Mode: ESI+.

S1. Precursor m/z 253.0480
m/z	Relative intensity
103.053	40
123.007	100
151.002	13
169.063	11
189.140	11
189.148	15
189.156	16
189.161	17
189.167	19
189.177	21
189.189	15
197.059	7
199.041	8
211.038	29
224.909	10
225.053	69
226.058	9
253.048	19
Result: Ion C15H9O4+, likely [M+H]+ of C15H8O4; structure open.
Possible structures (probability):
2-phenylchromene-4,5,8-trione, O=C1C=CC(=O)c2c1oc(-c1ccccc1)cc2=O as [M+H]+: 33%
2-phenylchromene-4,7,8-trione, O=C1C=Cc2c(oc(-c3ccccc3)cc2=O)C1=O as [M+H]+: 9%
Baicalein, O=c1cc(-c2ccccc2)oc2cc(O)c(O)c(O)c12 as [M+H-H2O]+: 9%
2-(4-oxopyran-2-yl)naphthalene-1,4-dione, O=C1C=C(c2cc(=O)cco2)C(=O)c2ccccc21 as [M+H]+: 3%
none of these: 46%
Annotated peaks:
253.048 precursor
225.053 C14H9O3+ loss of CO
211.038 C13H7O3+ loss of C2H2O
199.041 C12H7O3+ loss of C3H2O
197.059 C13H9O2+ loss of C2O2
169.063 C12H9O+ loss of C3O3

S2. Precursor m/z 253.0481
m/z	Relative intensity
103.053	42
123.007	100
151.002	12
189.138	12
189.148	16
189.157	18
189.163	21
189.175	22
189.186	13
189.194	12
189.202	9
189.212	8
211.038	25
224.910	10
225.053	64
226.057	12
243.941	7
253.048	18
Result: Ion C15H9O4+, likely [M+H]+ of C15H8O4; structure open.
Possible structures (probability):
2-phenylchromene-4,5,8-trione, O=C1C=CC(=O)c2c1oc(-c1ccccc1)cc2=O as [M+H]+: 33%
2-phenylchromene-4,7,8-trione, O=C1C=Cc2c(oc(-c3ccccc3)cc2=O)C1=O as [M+H]+: 9%
Baicalein, O=c1cc(-c2ccccc2)oc2cc(O)c(O)c(O)c12 as [M+H-H2O]+: 9%
2-(4-oxopyran-2-yl)naphthalene-1,4-dione, O=C1C=C(c2cc(=O)cco2)C(=O)c2ccccc21 as [M+H]+: 3%
none of these: 46%
Annotated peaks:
253.048 precursor
225.053 C14H9O3+ loss of CO
211.038 C13H7O3+ loss of C2H2O

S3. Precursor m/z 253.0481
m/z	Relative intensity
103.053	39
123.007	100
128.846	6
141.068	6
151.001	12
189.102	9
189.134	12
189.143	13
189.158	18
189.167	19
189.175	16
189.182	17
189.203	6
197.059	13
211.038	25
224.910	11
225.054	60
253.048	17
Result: Ion C15H9O4+, likely [M+H]+ of C15H8O4; structure open.
Possible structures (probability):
2-phenylchromene-4,5,8-trione, O=C1C=CC(=O)c2c1oc(-c1ccccc1)cc2=O as [M+H]+: 33%
2-phenylchromene-4,7,8-trione, O=C1C=Cc2c(oc(-c3ccccc3)cc2=O)C1=O as [M+H]+: 9%
Baicalein, O=c1cc(-c2ccccc2)oc2cc(O)c(O)c(O)c12 as [M+H-H2O]+: 9%
2-(4-oxopyran-2-yl)naphthalene-1,4-dione, O=C1C=C(c2cc(=O)cco2)C(=O)c2ccccc21 as [M+H]+: 3%
none of these: 46%
Annotated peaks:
253.048 precursor
225.054 C14H9O3+ loss of CO
211.038 C13H7O3+ loss of C2H2O
197.059 C13H9O2+ loss of C2O2

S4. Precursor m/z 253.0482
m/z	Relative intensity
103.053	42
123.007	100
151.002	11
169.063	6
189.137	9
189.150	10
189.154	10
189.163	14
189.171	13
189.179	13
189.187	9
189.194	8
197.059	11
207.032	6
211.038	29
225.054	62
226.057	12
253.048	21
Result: Ion C15H9O4+, likely [M+H]+ of C15H8O4; structure open.
Possible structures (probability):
2-phenylchromene-4,5,8-trione, O=C1C=CC(=O)c2c1oc(-c1ccccc1)cc2=O as [M+H]+: 33%
2-phenylchromene-4,7,8-trione, O=C1C=Cc2c(oc(-c3ccccc3)cc2=O)C1=O as [M+H]+: 9%
Baicalein, O=c1cc(-c2ccccc2)oc2cc(O)c(O)c(O)c12 as [M+H-H2O]+: 9%
2-(4-oxopyran-2-yl)naphthalene-1,4-dione, O=C1C=C(c2cc(=O)cco2)C(=O)c2ccccc21 as [M+H]+: 3%
none of these: 46%
Annotated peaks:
253.048 precursor
225.054 C14H9O3+ loss of CO
211.038 C13H7O3+ loss of C2H2O
197.059 C13H9O2+ loss of C2O2
169.063 C12H9O+ loss of C3O3

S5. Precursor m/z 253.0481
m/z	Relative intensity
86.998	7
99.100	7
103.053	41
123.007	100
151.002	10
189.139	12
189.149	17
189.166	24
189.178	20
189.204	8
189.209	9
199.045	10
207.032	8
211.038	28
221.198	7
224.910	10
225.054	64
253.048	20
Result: Ion C15H9O4+, likely [M+H]+ of C15H8O4; structure open.
Possible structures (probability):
2-phenylchromene-4,5,8-trione, O=C1C=CC(=O)c2c1oc(-c1ccccc1)cc2=O as [M+H]+: 33%
2-phenylchromene-4,7,8-trione, O=C1C=Cc2c(oc(-c3ccccc3)cc2=O)C1=O as [M+H]+: 9%
Baicalein, O=c1cc(-c2ccccc2)oc2cc(O)c(O)c(O)c12 as [M+H-H2O]+: 9%
2-(4-oxopyran-2-yl)naphthalene-1,4-dione, O=C1C=C(c2cc(=O)cco2)C(=O)c2ccccc21 as [M+H]+: 3%
none of these: 46%
Annotated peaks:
253.048 precursor
225.054 C14H9O3+ loss of CO
211.038 C13H7O3+ loss of C2H2O

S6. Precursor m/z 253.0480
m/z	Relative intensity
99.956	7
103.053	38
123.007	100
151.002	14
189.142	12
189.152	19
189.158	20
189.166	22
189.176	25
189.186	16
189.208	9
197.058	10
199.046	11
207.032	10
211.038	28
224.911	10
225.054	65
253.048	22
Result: Ion C15H9O4+, likely [M+H]+ of C15H8O4; structure open.
Possible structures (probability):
2-phenylchromene-4,5,8-trione, O=C1C=CC(=O)c2c1oc(-c1ccccc1)cc2=O as [M+H]+: 33%
2-phenylchromene-4,7,8-trione, O=C1C=Cc2c(oc(-c3ccccc3)cc2=O)C1=O as [M+H]+: 9%
Baicalein, O=c1cc(-c2ccccc2)oc2cc(O)c(O)c(O)c12 as [M+H-H2O]+: 9%
2-(4-oxopyran-2-yl)naphthalene-1,4-dione, O=C1C=C(c2cc(=O)cco2)C(=O)c2ccccc21 as [M+H]+: 3%
none of these: 46%
Annotated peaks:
253.048 precursor
225.054 C14H9O3+ loss of CO
211.038 C13H7O3+ loss of C2H2O
197.058 C13H9O2+ loss of C2O2

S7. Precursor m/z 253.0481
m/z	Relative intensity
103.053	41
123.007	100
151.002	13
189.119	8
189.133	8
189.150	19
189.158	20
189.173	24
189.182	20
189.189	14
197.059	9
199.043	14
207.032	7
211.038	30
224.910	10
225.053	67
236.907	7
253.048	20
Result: Ion C15H9O4+, likely [M+H]+ of C15H8O4; structure open.
Possible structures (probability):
2-phenylchromene-4,5,8-trione, O=C1C=CC(=O)c2c1oc(-c1ccccc1)cc2=O as [M+H]+: 33%
2-phenylchromene-4,7,8-trione, O=C1C=Cc2c(oc(-c3ccccc3)cc2=O)C1=O as [M+H]+: 9%
Baicalein, O=c1cc(-c2ccccc2)oc2cc(O)c(O)c(O)c12 as [M+H-H2O]+: 9%
2-(4-oxopyran-2-yl)naphthalene-1,4-dione, O=C1C=C(c2cc(=O)cco2)C(=O)c2ccccc21 as [M+H]+: 3%
none of these: 46%
Annotated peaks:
253.048 precursor
225.053 C14H9O3+ loss of CO
211.038 C13H7O3+ loss of C2H2O
197.059 C13H9O2+ loss of C2O2

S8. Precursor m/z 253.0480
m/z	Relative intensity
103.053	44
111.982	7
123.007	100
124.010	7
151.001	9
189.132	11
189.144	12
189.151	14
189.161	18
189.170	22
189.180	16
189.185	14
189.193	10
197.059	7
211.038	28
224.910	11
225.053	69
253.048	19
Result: Ion C15H9O4+, likely [M+H]+ of C15H8O4; structure open.
Possible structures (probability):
2-phenylchromene-4,5,8-trione, O=C1C=CC(=O)c2c1oc(-c1ccccc1)cc2=O as [M+H]+: 33%
2-phenylchromene-4,7,8-trione, O=C1C=Cc2c(oc(-c3ccccc3)cc2=O)C1=O as [M+H]+: 9%
Baicalein, O=c1cc(-c2ccccc2)oc2cc(O)c(O)c(O)c12 as [M+H-H2O]+: 9%
2-(4-oxopyran-2-yl)naphthalene-1,4-dione, O=C1C=C(c2cc(=O)cco2)C(=O)c2ccccc21 as [M+H]+: 3%
none of these: 46%
Annotated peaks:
253.048 precursor
225.053 C14H9O3+ loss of CO
211.038 C13H7O3+ loss of C2H2O
197.059 C13H9O2+ loss of C2O2

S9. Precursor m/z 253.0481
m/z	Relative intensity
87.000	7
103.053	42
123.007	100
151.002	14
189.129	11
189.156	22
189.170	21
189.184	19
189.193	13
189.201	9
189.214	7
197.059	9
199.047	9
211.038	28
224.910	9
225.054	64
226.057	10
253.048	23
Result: Ion C15H9O4+, likely [M+H]+ of C15H8O4; structure open.
Possible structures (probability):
2-phenylchromene-4,5,8-trione, O=C1C=CC(=O)c2c1oc(-c1ccccc1)cc2=O as [M+H]+: 33%
2-phenylchromene-4,7,8-trione, O=C1C=Cc2c(oc(-c3ccccc3)cc2=O)C1=O as [M+H]+: 9%
Baicalein, O=c1cc(-c2ccccc2)oc2cc(O)c(O)c(O)c12 as [M+H-H2O]+: 9%
2-(4-oxopyran-2-yl)naphthalene-1,4-dione, O=C1C=C(c2cc(=O)cco2)C(=O)c2ccccc21 as [M+H]+: 3%
none of these: 46%
Annotated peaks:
253.048 precursor
225.054 C14H9O3+ loss of CO
211.038 C13H7O3+ loss of C2H2O
197.059 C13H9O2+ loss of C2O2

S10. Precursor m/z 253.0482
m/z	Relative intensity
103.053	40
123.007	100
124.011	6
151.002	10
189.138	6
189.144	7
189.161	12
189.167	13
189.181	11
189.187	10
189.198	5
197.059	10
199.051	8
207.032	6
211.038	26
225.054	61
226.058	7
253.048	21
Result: Ion C15H9O4+, likely [M+H]+ of C15H8O4; structure open.
Possible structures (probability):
2-phenylchromene-4,5,8-trione, O=C1C=CC(=O)c2c1oc(-c1ccccc1)cc2=O as [M+H]+: 33%
2-phenylchromene-4,7,8-trione, O=C1C=Cc2c(oc(-c3ccccc3)cc2=O)C1=O as [M+H]+: 9%
Baicalein, O=c1cc(-c2ccccc2)oc2cc(O)c(O)c(O)c12 as [M+H-H2O]+: 9%
2-(4-oxopyran-2-yl)naphthalene-1,4-dione, O=C1C=C(c2cc(=O)cco2)C(=O)c2ccccc21 as [M+H]+: 3%
none of these: 46%
Annotated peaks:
253.048 precursor
225.054 C14H9O3+ loss of CO
211.038 C13H7O3+ loss of C2H2O
197.059 C13H9O2+ loss of C2O2

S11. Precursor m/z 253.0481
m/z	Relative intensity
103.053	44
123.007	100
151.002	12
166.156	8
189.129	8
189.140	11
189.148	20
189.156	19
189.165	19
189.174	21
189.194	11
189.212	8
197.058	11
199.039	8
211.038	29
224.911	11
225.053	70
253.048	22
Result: Ion C15H9O4+, likely [M+H]+ of C15H8O4; structure open.
Possible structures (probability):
2-phenylchromene-4,5,8-trione, O=C1C=CC(=O)c2c1oc(-c1ccccc1)cc2=O as [M+H]+: 33%
2-phenylchromene-4,7,8-trione, O=C1C=Cc2c(oc(-c3ccccc3)cc2=O)C1=O as [M+H]+: 9%
Baicalein, O=c1cc(-c2ccccc2)oc2cc(O)c(O)c(O)c12 as [M+H-H2O]+: 9%
2-(4-oxopyran-2-yl)naphthalene-1,4-dione, O=C1C=C(c2cc(=O)cco2)C(=O)c2ccccc21 as [M+H]+: 3%
none of these: 46%
Annotated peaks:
253.048 precursor
225.053 C14H9O3+ loss of CO
211.038 C13H7O3+ loss of C2H2O
199.039 C12H7O3+ loss of C3H2O
197.058 C13H9O2+ loss of C2O2

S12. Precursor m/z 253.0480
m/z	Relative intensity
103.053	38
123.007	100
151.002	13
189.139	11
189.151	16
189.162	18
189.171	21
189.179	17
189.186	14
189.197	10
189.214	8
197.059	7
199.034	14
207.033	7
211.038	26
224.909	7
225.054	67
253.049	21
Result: Ion C15H9O4+, likely [M+H]+ of C15H8O4; structure open.
Possible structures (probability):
2-phenylchromene-4,5,8-trione, O=C1C=CC(=O)c2c1oc(-c1ccccc1)cc2=O as [M+H]+: 33%
2-phenylchromene-4,7,8-trione, O=C1C=Cc2c(oc(-c3ccccc3)cc2=O)C1=O as [M+H]+: 9%
Baicalein, O=c1cc(-c2ccccc2)oc2cc(O)c(O)c(O)c12 as [M+H-H2O]+: 9%
2-(4-oxopyran-2-yl)naphthalene-1,4-dione, O=C1C=C(c2cc(=O)cco2)C(=O)c2ccccc21 as [M+H]+: 3%
none of these: 46%
Annotated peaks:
253.049 precursor
225.054 C14H9O3+ loss of CO
211.038 C13H7O3+ loss of C2H2O
197.059 C13H9O2+ loss of C2O2

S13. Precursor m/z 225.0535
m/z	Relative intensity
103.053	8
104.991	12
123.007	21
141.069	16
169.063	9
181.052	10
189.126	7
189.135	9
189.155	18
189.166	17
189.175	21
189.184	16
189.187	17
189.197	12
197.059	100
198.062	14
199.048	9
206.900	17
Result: Best ion formula, uncertain: C14H9O3+. Much of the strong signal is not assigned to this ion.

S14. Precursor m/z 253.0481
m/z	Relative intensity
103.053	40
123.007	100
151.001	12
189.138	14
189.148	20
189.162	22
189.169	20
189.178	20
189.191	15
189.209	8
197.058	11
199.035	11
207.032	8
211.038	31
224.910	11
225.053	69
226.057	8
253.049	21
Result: Ion C15H9O4+, likely [M+H]+ of C15H8O4; structure open.
Possible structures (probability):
2-phenylchromene-4,5,8-trione, O=C1C=CC(=O)c2c1oc(-c1ccccc1)cc2=O as [M+H]+: 33%
2-phenylchromene-4,7,8-trione, O=C1C=Cc2c(oc(-c3ccccc3)cc2=O)C1=O as [M+H]+: 9%
Baicalein, O=c1cc(-c2ccccc2)oc2cc(O)c(O)c(O)c12 as [M+H-H2O]+: 9%
2-(4-oxopyran-2-yl)naphthalene-1,4-dione, O=C1C=C(c2cc(=O)cco2)C(=O)c2ccccc21 as [M+H]+: 3%
none of these: 46%
Annotated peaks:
253.049 precursor
225.053 C14H9O3+ loss of CO
211.038 C13H7O3+ loss of C2H2O
197.058 C13H9O2+ loss of C2O2

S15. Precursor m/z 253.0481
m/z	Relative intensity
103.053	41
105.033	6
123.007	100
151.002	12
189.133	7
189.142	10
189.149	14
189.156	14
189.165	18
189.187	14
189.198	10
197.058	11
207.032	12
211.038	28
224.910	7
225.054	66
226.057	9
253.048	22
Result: Ion C15H9O4+, likely [M+H]+ of C15H8O4; structure open.
Possible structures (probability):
2-phenylchromene-4,5,8-trione, O=C1C=CC(=O)c2c1oc(-c1ccccc1)cc2=O as [M+H]+: 33%
2-phenylchromene-4,7,8-trione, O=C1C=Cc2c(oc(-c3ccccc3)cc2=O)C1=O as [M+H]+: 9%
Baicalein, O=c1cc(-c2ccccc2)oc2cc(O)c(O)c(O)c12 as [M+H-H2O]+: 9%
2-(4-oxopyran-2-yl)naphthalene-1,4-dione, O=C1C=C(c2cc(=O)cco2)C(=O)c2ccccc21 as [M+H]+: 3%
none of these: 46%
Annotated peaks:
253.048 precursor
225.054 C14H9O3+ loss of CO
211.038 C13H7O3+ loss of C2H2O
197.058 C13H9O2+ loss of C2O2
105.033 C7H5O+

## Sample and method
MS platform: LTQ Orbitrap
Extract: 75% methanol with 0.1% formic acid
Material: polyphenol standard compound
Run type: standard
Dataset: MSn study of polyphenol standards
Tags: Reference compounds, Standards, Polyphenols, Flavonoids, MSn fragmentation, Spectral trees
MassIVE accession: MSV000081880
